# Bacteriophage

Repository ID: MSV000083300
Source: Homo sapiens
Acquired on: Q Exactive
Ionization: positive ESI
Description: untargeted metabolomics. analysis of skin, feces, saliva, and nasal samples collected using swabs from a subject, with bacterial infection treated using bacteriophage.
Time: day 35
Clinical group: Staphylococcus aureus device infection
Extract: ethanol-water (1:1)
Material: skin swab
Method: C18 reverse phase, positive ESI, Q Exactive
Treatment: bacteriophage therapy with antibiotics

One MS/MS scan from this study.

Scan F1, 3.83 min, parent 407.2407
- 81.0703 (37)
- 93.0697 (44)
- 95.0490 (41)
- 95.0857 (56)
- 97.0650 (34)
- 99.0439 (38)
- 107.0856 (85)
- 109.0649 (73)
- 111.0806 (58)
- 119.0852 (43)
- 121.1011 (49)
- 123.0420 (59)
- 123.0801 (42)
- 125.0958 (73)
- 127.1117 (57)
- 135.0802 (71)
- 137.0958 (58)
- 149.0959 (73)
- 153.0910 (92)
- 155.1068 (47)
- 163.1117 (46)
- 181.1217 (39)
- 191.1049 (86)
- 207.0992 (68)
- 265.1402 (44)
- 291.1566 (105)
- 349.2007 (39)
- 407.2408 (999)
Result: Best ion formula, uncertain: C21H36NaO6+. This scan alone may not settle the call.
Peak formulas, by exact mass: 81.0703 C6H9+; 93.0697 C7H9+; 95.0490 C6H7O+; 95.0857 C7H11+; 97.0650 C6H9O+; 99.0439 C5H7O2+; 107.0856 C8H11+; 109.0649 C7H9O+; 111.0806 C7H11O+; 119.0852 C9H11+; 121.1011 C9H13+; 123.0420 C5H8NaO2+; 123.0801 C8H11O+; 125.0958 C8H13O+; 127.1117 C8H15O+; 135.0802 C9H11O+; 137.0958 C9H13O+; 149.0959 C10H13O+; 153.0910 C9H13O2+; 155.1068 C9H15O2+; 163.1117 C11H15O+; 181.1217 C11H17O2+; 191.1049 C10H16NaO2+; 207.0992 C10H16NaO3+; 265.1402 C13H22NaO4+ (C8H14O2 lost); 291.1566 C15H24NaO4+ (C6H12O2 lost); 407.2408 C21H36NaO6+ (precursor)
